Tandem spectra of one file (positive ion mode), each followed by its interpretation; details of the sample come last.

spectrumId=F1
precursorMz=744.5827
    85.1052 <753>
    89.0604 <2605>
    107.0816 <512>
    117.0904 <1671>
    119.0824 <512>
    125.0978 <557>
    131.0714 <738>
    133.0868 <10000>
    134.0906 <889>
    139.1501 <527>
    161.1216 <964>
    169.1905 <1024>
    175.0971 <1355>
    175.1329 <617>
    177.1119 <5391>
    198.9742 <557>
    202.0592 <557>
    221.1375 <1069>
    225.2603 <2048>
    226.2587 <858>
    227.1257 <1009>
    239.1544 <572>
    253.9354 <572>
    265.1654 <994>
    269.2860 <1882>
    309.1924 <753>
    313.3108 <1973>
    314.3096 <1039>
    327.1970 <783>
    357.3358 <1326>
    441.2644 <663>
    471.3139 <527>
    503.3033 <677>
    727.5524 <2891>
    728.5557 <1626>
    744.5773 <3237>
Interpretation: Peaks explained: 727.5524 C38H79O12+, 177.1119 C8H17O4+, 133.0868 C6H13O3+, 89.0604 C4H9O2+. [M+NH4]+ of C38H78O12; a weak lead is CCCCCCCCCCCCCCCCOCCOCCOCCOCCOCCOCCOCCOCCOCCOCCOCCO or something close to it. Observed at 7.7 min.
Chance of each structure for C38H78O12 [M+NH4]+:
CCCCCCCCCCCCCCCCOCCOCCOCCOCCOCCOCCOCCOCCOCCOCCOCCO (0.43)
not listed (0.57)

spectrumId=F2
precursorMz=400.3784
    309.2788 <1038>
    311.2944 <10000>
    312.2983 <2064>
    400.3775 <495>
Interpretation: Ion formula probably C24H50NO3+. This scan alone may not settle the call. Observed at 6.8 min.
Chance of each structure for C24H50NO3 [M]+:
2-hydroxyethyl-dimethyl-(2-octadecanoyloxyethyl)azanium, CCCCCCCCCCCCCCCCCC(=O)OCC[N+](C)(C)CCO (0.33)
not listed (0.67)

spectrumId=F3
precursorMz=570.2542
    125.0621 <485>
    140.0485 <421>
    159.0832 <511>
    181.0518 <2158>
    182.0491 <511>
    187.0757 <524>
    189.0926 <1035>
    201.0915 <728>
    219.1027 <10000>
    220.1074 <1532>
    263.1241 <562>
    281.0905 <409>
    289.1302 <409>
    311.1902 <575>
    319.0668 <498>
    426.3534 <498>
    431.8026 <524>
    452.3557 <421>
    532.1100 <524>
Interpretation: Ion formula probably C27H40NO12+. Observed at 2.8 min.

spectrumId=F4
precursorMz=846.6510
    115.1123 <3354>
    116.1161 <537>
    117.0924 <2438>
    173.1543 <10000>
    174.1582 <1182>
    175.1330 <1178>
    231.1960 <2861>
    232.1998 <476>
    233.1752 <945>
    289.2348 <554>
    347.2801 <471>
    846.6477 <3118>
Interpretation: C43H92NO14+; most likely C43H88O14 as [M+NH4]+. No structure assigned. Observed at 7.4 min.
Chance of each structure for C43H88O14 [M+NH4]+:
CCCCOC(C)COC(C)COC(C)COC(C)COC(C)COC(C)COC(C)COC(C)COC(C)COC(C)COC(C)COC(C)COC(C)CO (0.26)
CCCCOCC(C)OCC(C)OCC(C)OCC(C)OCC(C)OCC(C)OCC(C)OCC(C)OCC(C)OCC(C)OCC(C)OCC(C)OCC(C)O (in silico) (0.09)
not listed (0.65)

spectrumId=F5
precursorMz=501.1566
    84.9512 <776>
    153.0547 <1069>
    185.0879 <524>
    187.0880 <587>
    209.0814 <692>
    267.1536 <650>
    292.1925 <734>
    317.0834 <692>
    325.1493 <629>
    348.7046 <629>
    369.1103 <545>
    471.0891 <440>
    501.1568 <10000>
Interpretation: Ion formula probably C20H30NaO13+. This scan alone may not settle the call. Observed at 2.2 min.

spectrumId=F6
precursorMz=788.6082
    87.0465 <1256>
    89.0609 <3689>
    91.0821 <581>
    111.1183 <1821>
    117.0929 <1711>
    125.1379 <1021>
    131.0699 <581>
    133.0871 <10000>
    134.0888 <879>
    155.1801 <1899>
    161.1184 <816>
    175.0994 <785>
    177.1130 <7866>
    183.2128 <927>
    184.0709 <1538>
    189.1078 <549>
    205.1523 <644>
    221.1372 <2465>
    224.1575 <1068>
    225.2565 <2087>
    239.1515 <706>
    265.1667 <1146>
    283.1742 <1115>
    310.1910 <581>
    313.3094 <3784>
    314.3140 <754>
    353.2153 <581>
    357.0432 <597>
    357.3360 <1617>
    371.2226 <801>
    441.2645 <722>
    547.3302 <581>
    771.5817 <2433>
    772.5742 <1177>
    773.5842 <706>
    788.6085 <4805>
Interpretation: Mass differences fit NH3 to 771.5817. Fragment formulas: 313.3094 C20H41O2+, 221.1372 C10H21O5+, 177.1130 C8H17O4+. The ion is C40H86NO13+. Observed at 7.7 min.

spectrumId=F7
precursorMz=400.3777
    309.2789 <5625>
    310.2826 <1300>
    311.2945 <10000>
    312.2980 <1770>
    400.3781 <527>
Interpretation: Ion formula probably C24H50NO3+. This scan alone may not settle the call. Observed at 6.8 min.

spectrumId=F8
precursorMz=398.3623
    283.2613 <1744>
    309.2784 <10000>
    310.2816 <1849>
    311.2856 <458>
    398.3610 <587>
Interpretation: The ion is C24H48NO3+. This scan alone may not settle the call. Observed at 6.4 min.

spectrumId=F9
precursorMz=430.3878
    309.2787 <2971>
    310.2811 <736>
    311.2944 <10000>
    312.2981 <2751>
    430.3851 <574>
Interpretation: Ion formula probably C25H52NO4+. This scan alone may not settle the call. Observed at 6.7 min.
Chance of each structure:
bis(2-hydroxyethyl)-methyl-(2-octadecanoyloxyethyl)azanium, CCCCCCCCCCCCCCCCCC(=O)OCC[N+](C)(CCO)CCO as [M]+ (0.49)
2-(2-prop-2-enoxyethoxy)ethyl octadecanoate, C=CCOCCOCCOC(=O)CCCCCCCCCCCCCCCCC as [M+NH4]+ (0.03)
2-[2-[2-(methylamino)ethoxy]ethoxy]ethyl octadecanoate, CCCCCCCCCCCCCCCCCC(=O)OCCOCCOCCNC as [M+H]+ (0.03)
not listed (0.45)

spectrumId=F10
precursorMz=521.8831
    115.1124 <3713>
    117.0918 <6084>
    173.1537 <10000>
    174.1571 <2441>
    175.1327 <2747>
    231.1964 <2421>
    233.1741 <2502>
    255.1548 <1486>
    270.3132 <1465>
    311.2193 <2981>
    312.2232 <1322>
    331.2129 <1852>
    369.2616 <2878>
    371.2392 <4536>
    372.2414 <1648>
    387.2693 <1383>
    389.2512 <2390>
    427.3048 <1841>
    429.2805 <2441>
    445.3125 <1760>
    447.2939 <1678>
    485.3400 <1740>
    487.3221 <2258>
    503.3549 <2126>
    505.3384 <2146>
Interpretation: By mass alone: 117.0918 C6H13O2+, 115.1124 C7H15O+. No formula scored well. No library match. Observed at 8.0 min.

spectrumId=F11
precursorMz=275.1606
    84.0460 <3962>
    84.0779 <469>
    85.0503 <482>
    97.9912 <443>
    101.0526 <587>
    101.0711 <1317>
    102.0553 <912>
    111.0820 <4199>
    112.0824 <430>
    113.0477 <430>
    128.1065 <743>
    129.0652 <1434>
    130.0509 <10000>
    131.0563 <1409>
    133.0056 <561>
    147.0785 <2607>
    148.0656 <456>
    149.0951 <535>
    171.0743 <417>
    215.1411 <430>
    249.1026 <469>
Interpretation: By mass alone: 130.0509 C5H8NO3+, 129.0652 C5H9N2O2+, 101.0711 C4H9N2O+. No formula scored well. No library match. Observed at 1.9 min.

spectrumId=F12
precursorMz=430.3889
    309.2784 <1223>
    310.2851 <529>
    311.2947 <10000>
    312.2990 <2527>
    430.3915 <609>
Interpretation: [M]+ of C25H52NO4; a weak lead is bis(2-hydroxyethyl)-methyl-(2-octadecanoyloxyethyl)azanium, CCCCCCCCCCCCCCCCCC(=O)OCC[N+](C)(CCO)CCO or something close to it. This scan alone may not settle the call. Observed at 6.8 min.
Chance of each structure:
bis(2-hydroxyethyl)-methyl-(2-octadecanoyloxyethyl)azanium, CCCCCCCCCCCCCCCCCC(=O)OCC[N+](C)(CCO)CCO as [M]+ (0.56)
2-(2-prop-2-enoxyethoxy)ethyl octadecanoate, C=CCOCCOCCOC(=O)CCCCCCCCCCCCCCCCC as [M+NH4]+ (0.03)
2-[2-[2-(methylamino)ethoxy]ethoxy]ethyl octadecanoate, CCCCCCCCCCCCCCCCCC(=O)OCCOCCOCCNC as [M+H]+ (0.03)
not listed (0.38)

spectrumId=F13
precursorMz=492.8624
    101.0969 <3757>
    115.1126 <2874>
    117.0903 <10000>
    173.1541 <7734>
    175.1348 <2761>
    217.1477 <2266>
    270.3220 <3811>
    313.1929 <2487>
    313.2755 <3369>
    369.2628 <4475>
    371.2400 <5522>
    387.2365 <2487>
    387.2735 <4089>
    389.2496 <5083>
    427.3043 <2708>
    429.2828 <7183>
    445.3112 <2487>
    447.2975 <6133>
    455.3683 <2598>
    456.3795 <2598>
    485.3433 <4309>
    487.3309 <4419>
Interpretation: By mass alone: 115.1126 C7H15O+, 101.0969 C6H13O+. No formula scored well. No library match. Observed at 7.8 min.

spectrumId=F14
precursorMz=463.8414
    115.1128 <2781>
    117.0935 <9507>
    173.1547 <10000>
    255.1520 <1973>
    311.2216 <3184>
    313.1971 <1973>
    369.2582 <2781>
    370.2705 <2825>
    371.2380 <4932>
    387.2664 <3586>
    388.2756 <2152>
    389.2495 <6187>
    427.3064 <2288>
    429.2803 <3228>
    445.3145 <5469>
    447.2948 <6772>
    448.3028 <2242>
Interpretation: By mass alone: 115.1128 C7H15O+. No formula scored well. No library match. Observed at 7.6 min.

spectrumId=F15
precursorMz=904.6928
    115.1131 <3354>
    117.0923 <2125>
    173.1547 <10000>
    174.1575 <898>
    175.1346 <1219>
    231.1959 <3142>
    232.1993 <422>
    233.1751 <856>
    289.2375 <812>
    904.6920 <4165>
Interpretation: Ion formula probably C46H98NO15+. Observed at 7.6 min.
Chance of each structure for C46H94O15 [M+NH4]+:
CCCCOCC(C)OCC(C)OCC(C)OCC(C)OCC(C)OCC(C)OCC(C)OCC(C)OCC(C)OCC(C)OCC(C)OCC(C)OCC(C)OCC(C)O (0.43)
CCCCOC(C)COC(C)COC(C)COC(C)COC(C)COC(C)COC(C)COC(C)COC(C)COC(C)COC(C)COC(C)COC(C)COC(C)CO (0.09)
not listed (0.48)

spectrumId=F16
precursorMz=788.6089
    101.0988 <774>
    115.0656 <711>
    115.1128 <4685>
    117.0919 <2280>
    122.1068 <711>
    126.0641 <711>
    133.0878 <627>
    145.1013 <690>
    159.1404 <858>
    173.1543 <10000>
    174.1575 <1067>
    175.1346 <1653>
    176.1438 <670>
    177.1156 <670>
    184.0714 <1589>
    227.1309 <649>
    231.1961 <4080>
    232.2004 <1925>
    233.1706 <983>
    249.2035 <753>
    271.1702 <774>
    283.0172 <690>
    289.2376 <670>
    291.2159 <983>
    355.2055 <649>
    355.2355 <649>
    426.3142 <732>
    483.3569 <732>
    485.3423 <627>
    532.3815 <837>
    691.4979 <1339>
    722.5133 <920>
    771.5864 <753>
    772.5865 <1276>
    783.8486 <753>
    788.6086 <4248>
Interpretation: Ion formula probably C40H86NO13+. Observed at 7.2 min.
Chance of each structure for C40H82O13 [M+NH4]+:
CCCCOCC(C)OCC(C)OCC(C)OCC(C)OCC(C)OCC(C)OCC(C)OCC(C)OCC(C)OCC(C)OCC(C)OCC(C)O (0.11)
CCCCCCCCCCCCCCCCOCCOCCOCCOCCOCCOCCOCCOCCOCCOCCOCCOCCO (0.04)
CCCCOCCCOCCCOCCCOCCCOCCCOCCCOCCCOCCCOCCCOCCCOCCCOCCCO (0.04)
not listed (0.81)

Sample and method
Species: Homo sapiens
Acquired on: maXis
Side: Left
Clinical group: transplant recipients, chronic illness
Material: axilla skin swab
Extract: methanol 100%
Time: lab visit
Method: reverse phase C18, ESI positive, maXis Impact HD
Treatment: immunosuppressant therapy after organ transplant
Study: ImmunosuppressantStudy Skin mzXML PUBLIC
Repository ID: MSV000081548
